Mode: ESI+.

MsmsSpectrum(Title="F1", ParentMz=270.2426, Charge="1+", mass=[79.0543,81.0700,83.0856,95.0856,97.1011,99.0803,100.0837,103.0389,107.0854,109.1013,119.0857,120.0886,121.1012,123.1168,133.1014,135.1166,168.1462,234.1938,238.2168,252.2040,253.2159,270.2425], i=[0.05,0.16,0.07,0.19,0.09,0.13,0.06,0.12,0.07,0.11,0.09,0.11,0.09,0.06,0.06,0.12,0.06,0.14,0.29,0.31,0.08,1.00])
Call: Ion C16H32NO2+, likely [M+H]+ of C16H31NO2; structure open. Confidence 0.80. tR 10.2 min.
Annotated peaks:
  79.0543 C6H7+
  81.0700 C6H9+
  83.0856 C6H11+
  95.0856 C7H11+
  97.1011 C7H13+
  99.0803 C6H11O+
  107.0854 C8H11+
  109.1013 C8H13+
  119.0857 C9H11+
  121.1012 C9H13+
  123.1168 C9H15+
  133.1014 C10H13+
  135.1166 C10H15+
  238.2168 C15H28NO+
  253.2159 C16H29O2+
  270.2425 C16H32NO2+ precursor
Possible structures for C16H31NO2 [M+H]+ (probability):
  COC(=O)CCCCCCCC=CCCCCCN (in silico): 0.11
  not listed: 0.89

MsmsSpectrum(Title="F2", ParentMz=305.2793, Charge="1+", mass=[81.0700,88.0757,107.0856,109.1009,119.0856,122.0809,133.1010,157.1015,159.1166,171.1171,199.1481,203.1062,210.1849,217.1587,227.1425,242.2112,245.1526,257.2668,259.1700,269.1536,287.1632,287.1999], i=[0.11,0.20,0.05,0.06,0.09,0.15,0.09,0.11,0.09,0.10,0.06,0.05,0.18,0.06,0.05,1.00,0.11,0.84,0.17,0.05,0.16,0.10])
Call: By mass alone: 122.0809 C4H12NO3+, 88.0757 C4H10NO+, 81.0700 C6H9+. No formula scored well. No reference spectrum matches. tR 9.4 min.

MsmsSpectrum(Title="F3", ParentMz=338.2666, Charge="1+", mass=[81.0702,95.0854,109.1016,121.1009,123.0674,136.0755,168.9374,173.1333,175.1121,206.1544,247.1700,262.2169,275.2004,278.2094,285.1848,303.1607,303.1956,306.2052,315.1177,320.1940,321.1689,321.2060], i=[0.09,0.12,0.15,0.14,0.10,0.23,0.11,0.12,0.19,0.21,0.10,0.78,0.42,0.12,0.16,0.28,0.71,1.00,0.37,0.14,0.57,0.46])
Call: Tentative composition C18H37NNaO3+. Another ion of the same compound would help confirm this. tR 9.5 min.

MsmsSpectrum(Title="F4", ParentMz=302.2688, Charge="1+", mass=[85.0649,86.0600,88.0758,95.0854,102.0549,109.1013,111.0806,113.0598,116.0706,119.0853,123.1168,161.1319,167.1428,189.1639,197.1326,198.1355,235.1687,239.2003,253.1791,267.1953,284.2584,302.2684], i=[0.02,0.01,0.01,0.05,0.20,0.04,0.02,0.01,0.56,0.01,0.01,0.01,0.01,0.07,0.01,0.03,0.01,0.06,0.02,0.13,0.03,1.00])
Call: Tentatively CCCCCCCCCCCCCNC(C(=O)O)C(C)O or a related isomer (C17H35NO3, [M+H]+). Confidence 0.67. tR 9.5 min.
Annotated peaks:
  95.0854 C7H11+
  102.0549 C4H8NO2+
  109.1013 C8H13+
  116.0706 C5H10NO2+
  189.1639 C14H21+
  239.2003 C15H27O2+
  284.2584 C17H34NO2+
  302.2684 C17H36NO3+ precursor
Possible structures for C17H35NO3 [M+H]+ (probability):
  CCCCCCCCCCCCCNC(C(=O)O)C(C)O: 0.67
  not listed: 0.33

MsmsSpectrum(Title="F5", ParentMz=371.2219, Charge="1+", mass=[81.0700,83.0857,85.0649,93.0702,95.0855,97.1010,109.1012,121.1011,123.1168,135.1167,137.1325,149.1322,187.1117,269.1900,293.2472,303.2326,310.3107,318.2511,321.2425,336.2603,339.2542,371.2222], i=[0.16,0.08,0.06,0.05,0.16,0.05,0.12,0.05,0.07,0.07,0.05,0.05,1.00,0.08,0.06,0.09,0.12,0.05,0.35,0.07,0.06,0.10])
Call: Tentative composition C23H31O4+. Confidence 0.86. tR 10.6 min.
Annotated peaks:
  81.0700 C6H9+
  83.0857 C6H11+
  85.0649 C5H9O+
  93.0702 C7H9+
  95.0855 C7H11+
  97.1010 C7H13+
  109.1012 C8H13+
  121.1011 C9H13+
  123.1168 C9H15+
  135.1167 C10H15+
  137.1325 C10H17+
  149.1322 C11H17+
  187.1117 C13H15O+
  269.1900 C19H25O+
  371.2222 C23H31O4+ precursor

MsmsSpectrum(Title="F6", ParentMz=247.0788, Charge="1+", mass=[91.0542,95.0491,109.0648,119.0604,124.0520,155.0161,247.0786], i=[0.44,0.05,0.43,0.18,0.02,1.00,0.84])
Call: Tentatively 1-methyl-4-(4-methylphenyl)sulfonylbenzene, Cc1ccc(S(=O)(=O)c2ccc(C)cc2)cc1 (C14H14O2S, [M+H]+). Class: Benzene and substituted derivatives. Confidence 0.63. tR 9.8 min.
Annotated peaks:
  91.0542 C7H7+
  95.0491 C6H7O+
  109.0648 C7H9O+
  155.0161 C7H7O2S+
  247.0786 C14H15O2S+ precursor
Possible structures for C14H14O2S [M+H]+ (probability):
  1-methyl-4-(4-methylphenyl)sulfonylbenzene, Cc1ccc(S(=O)(=O)c2ccc(C)cc2)cc1: 0.63
  1-methyl-2-(2-methylphenyl)sulfonylbenzene, Cc1ccccc1S(=O)(=O)c1ccccc1C: 0.04
  1-methyl-3-(3-methylphenyl)sulfonylbenzene, Cc1cccc(S(=O)(=O)c2cccc(C)c2)c1: 0.03
  not listed: 0.30

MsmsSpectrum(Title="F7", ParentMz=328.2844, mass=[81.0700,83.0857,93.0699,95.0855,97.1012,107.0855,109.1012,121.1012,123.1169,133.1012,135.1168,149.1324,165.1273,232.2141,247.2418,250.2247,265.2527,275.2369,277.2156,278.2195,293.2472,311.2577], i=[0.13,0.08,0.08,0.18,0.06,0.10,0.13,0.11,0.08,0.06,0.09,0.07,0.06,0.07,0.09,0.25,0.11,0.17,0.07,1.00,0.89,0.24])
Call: Ion C19H38NO3+, likely [M+NH4]+ of C19H34O3; structure open. Confidence 0.99. tR 10.7 min.
Annotated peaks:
  81.0700 C6H9+
  83.0857 C6H11+
  93.0699 C7H9+
  95.0855 C7H11+
  97.1012 C7H13+
  107.0855 C8H11+
  109.1012 C8H13+
  121.1012 C9H13+
  123.1169 C9H15+
  133.1012 C10H13+
  135.1168 C10H15+
  149.1324 C11H17+
  165.1273 C11H17O+
  247.2418 C18H31+
  265.2527 C18H33O+
  275.2369 C19H31O+
  293.2472 C19H33O2+
  311.2577 C19H35O3+

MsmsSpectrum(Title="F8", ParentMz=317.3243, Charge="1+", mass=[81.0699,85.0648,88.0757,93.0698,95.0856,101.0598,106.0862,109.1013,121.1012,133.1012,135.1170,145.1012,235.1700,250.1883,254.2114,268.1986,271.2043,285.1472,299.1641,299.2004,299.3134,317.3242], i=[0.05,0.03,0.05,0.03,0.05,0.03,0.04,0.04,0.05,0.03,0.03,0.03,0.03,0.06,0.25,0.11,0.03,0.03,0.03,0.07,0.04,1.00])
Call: Mass differences fit H2O to 299.3134. By mass alone: 109.1013 C8H13+, 106.0862 C4H12NO2+, 95.0856 C7H11+, 93.0698 C7H9+, 88.0757 C4H10NO+, 81.0699 C6H9+. No formula scored well. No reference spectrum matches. tR 10.0 min.

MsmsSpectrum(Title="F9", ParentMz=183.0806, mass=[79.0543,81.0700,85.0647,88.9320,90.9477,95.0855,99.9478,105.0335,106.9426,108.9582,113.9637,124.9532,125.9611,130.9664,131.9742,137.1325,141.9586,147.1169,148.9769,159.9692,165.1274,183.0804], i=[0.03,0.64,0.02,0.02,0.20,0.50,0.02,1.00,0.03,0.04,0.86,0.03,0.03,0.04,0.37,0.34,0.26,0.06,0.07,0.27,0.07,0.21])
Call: [M+H]+ of C13H10O, probably Benzophenone, O=C(c1ccccc1)c1ccccc1. tR 9.6 min.

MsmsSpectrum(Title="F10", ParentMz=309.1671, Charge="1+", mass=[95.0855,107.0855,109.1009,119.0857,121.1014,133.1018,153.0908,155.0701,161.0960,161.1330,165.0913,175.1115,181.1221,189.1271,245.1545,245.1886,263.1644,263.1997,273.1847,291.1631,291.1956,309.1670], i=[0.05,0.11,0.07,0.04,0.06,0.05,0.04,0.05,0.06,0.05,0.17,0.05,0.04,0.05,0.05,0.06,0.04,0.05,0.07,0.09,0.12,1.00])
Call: Tentative composition C15H26NaO5+. Another ion of the same compound would help confirm this. Confidence 0.89. tR 9.2 min.
Annotated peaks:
  95.0855 C7H11+
  107.0855 C8H11+
  109.1009 C8H13+
  119.0857 C9H11+
  121.1014 C9H13+
  133.1018 C10H13+
  153.0908 C9H13O2+
  155.0701 C8H11O3+
  161.0960 C11H13O+
  161.1330 C12H17+
  165.0913 C10H13O2+
  175.1115 C12H15O+
  181.1221 C11H17O2+
  189.1271 C13H17O+
  309.1670 C15H26NaO5+ precursor

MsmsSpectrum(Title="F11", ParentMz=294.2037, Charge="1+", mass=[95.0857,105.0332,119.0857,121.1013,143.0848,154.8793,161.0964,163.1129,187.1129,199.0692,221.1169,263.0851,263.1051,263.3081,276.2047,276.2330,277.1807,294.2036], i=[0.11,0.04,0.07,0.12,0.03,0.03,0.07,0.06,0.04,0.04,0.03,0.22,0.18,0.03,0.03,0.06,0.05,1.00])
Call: The ion is C15H29NNaO3+. Another ion of the same compound would help confirm this. tR 9.6 min.

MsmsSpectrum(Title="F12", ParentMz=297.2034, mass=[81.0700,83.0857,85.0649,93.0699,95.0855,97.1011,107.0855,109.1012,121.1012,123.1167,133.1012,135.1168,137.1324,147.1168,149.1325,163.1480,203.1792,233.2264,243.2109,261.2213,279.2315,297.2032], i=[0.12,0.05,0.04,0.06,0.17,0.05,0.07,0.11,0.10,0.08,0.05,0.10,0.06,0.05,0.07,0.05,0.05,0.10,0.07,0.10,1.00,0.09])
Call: By mass alone: 95.0855 C7H11+, 93.0699 C7H9+, 83.0857 C6H11+, 81.0700 C6H9+. No formula scored well. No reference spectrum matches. tR 10.4 min.

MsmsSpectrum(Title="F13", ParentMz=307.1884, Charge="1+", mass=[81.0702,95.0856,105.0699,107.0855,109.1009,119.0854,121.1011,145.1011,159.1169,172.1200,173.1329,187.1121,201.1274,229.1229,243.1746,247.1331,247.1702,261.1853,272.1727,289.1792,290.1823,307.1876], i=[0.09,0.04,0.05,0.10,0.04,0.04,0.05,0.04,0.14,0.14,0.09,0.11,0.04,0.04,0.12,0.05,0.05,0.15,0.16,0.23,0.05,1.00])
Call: By mass alone: 145.1011 C11H13+, 121.1011 C9H13+, 119.0854 C9H11+, 109.1009 C8H13+, 107.0855 C8H11+, 105.0699 C8H9+, 95.0856 C7H11+, 81.0702 C6H9+. No formula scored well. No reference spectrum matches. tR 9.4 min.

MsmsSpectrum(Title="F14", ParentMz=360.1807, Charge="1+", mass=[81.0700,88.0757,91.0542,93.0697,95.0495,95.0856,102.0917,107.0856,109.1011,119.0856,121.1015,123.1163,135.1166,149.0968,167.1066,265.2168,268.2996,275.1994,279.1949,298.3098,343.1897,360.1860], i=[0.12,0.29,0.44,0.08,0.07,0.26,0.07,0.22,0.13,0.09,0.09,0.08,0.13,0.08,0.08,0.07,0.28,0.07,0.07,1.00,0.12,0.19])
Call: By mass alone: 149.0968 C10H13O+, 135.1166 C10H15+, 123.1163 C9H15+, 121.1015 C9H13+, 119.0856 C9H11+, 109.1011 C8H13+, 107.0856 C8H11+, 102.0917 C5H12NO+, 95.0856 C7H11+, 95.0495 C6H7O+, 93.0697 C7H9+, 91.0542 C7H7+, 88.0757 C4H10NO+, 81.0700 C6H9+. Often a marker: 91.0542 (benzyl or tropylium); isomers are possible. No formula scored well. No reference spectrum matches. tR 10.0 min.

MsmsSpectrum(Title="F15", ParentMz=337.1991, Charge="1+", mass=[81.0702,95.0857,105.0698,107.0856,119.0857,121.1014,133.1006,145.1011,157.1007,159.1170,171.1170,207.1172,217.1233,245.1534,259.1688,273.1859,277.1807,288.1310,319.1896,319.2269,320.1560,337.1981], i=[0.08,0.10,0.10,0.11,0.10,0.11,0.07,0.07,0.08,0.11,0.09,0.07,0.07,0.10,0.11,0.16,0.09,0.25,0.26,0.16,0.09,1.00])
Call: Mass differences fit H2O to 319.1896. By mass alone: 171.1170 C13H15+, 159.1170 C12H15+, 157.1007 C12H13+, 145.1011 C11H13+, 133.1006 C10H13+, 121.1014 C9H13+, 119.0857 C9H11+, 107.0856 C8H11+, 105.0698 C8H9+, 95.0857 C7H11+, 81.0702 C6H9+. No formula scored well. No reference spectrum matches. tR 9.7 min.

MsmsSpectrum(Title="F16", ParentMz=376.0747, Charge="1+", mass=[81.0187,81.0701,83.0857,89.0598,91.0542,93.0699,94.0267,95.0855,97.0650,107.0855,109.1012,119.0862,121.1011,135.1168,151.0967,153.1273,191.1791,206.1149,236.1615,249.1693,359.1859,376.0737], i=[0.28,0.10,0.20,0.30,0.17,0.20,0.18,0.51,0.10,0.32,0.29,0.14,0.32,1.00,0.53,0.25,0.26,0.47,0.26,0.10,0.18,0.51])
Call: By mass alone: 135.1168 C10H15+, 121.1011 C9H13+, 119.0862 C9H11+, 109.1012 C8H13+, 107.0855 C8H11+, 97.0650 C6H9O+, 95.0855 C7H11+, 93.0699 C7H9+, 91.0542 C7H7+, 89.0598 C4H9O2+, 83.0857 C6H11+, 81.0701 C6H9+. Often a marker: 91.0542 (benzyl or tropylium), 89.0598 (polyethylene glycol unit); isomers are possible. No formula scored well. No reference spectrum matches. tR 9.6 min.

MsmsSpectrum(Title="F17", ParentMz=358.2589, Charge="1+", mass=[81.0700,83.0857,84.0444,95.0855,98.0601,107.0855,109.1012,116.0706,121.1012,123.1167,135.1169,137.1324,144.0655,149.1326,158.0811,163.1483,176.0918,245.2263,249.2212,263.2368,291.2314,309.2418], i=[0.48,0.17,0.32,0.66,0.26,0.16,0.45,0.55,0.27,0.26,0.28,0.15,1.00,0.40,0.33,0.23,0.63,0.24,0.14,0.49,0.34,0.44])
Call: Tentative composition C19H36NO5+. Confidence 0.81. tR 10.6 min.
Annotated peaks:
  81.0700 C6H9+
  83.0857 C6H11+
  84.0444 C4H6NO+
  95.0855 C7H11+
  98.0601 C5H8NO+
  107.0855 C8H11+
  109.1012 C8H13+
  116.0706 C5H10NO2+
  121.1012 C9H13+
  123.1167 C9H15+
  135.1169 C10H15+
  137.1324 C10H17+
  144.0655 C6H10NO3+
  149.1326 C11H17+
  158.0811 C7H12NO3+
  163.1483 C12H19+
  176.0918 C7H14NO4+
  245.2263 C18H29+
  249.2212 C17H29O+
  263.2368 C18H31O+

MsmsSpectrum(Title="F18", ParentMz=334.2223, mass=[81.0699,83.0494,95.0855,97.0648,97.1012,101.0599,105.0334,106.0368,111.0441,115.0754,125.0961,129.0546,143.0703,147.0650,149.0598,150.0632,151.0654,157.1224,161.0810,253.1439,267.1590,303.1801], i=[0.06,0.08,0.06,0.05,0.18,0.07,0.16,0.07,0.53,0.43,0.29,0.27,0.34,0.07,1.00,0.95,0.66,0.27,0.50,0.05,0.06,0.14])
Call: Ion C16H32NO6+, likely [M+NH4]+ of C16H28O6; structure open. Class: Fatty Acyls. This scan alone may not settle the call. Confidence 0.91. tR 9.9 min.
Annotated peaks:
  81.0699 C6H9+
  83.0494 C5H7O+
  95.0855 C7H11+
  97.0648 C6H9O+
  97.1012 C7H13+
  101.0599 C5H9O2+
  105.0334 C7H5O+
  111.0441 C6H7O2+
  115.0754 C6H11O2+
  125.0961 C8H13O+
  129.0546 C6H9O3+
  143.0703 C7H11O3+
  147.0650 C6H11O4+
  149.0598 C9H9O2+
  157.1224 C9H17O2+
  161.0810 C7H13O4+
  253.1439 C14H21O4+
  267.1590 C15H23O4+
  303.1801 C15H27O6+

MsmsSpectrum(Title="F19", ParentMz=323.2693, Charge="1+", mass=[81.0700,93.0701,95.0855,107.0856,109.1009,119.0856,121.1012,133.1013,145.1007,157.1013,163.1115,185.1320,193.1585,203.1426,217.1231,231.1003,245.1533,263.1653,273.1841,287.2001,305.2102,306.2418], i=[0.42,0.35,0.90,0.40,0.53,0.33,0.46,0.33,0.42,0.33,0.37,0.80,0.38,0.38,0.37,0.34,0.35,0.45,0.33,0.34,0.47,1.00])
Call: Tentative composition C19H35N2O2+. Confidence 0.85. tR 9.4 min.
Annotated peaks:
  81.0700 C6H9+
  93.0701 C7H9+
  95.0855 C7H11+
  107.0856 C8H11+
  109.1009 C8H13+
  119.0856 C9H11+
  121.1012 C9H13+
  133.1013 C10H13+
  145.1007 C11H13+
  157.1013 C12H13+
  163.1115 C11H15O+
  193.1585 C13H21O+
  306.2418 C19H32NO2+

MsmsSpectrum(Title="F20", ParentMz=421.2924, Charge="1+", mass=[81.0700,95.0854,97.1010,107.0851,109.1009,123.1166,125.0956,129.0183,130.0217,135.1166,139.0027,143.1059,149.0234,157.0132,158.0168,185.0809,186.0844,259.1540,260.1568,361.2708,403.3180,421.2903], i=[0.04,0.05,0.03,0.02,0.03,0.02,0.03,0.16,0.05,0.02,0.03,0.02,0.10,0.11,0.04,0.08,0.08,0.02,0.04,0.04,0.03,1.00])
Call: Mass differences fit C2H4O2 to 361.2708. By mass alone: 135.1166 C10H15+, 123.1166 C9H15+, 109.1009 C8H13+, 107.0851 C8H11+, 97.1010 C7H13+, 95.0854 C7H11+, 81.0700 C6H9+. No formula scored well. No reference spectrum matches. tR 10.8 min.

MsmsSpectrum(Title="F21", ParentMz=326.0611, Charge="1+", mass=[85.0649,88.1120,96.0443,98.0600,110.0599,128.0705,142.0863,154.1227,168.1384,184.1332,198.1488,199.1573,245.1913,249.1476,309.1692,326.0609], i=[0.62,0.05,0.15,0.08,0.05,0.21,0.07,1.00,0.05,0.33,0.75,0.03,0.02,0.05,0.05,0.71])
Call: By mass alone: 88.1120 C5H14N+, 85.0649 C5H9O+. No formula scored well. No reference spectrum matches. tR 9.2 min.

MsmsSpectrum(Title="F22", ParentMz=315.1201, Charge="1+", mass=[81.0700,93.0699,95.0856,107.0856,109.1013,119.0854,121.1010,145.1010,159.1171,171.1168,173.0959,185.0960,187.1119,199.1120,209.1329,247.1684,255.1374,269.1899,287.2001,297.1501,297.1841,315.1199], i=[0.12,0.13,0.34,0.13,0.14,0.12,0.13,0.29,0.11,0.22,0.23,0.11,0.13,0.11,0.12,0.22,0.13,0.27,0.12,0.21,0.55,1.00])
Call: By mass alone: 171.1168 C13H15+, 159.1171 C12H15+, 145.1010 C11H13+, 121.1010 C9H13+, 119.0854 C9H11+, 109.1013 C8H13+, 107.0856 C8H11+, 95.0856 C7H11+, 93.0699 C7H9+, 81.0700 C6H9+. No formula scored well. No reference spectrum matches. tR 9.6 min.

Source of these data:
Source given for the study: environmental samples
Acquired on: Q Exactive
This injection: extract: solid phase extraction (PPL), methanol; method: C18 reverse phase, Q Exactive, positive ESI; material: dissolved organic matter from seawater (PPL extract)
Project: Lab ETNP 2017 and 2018
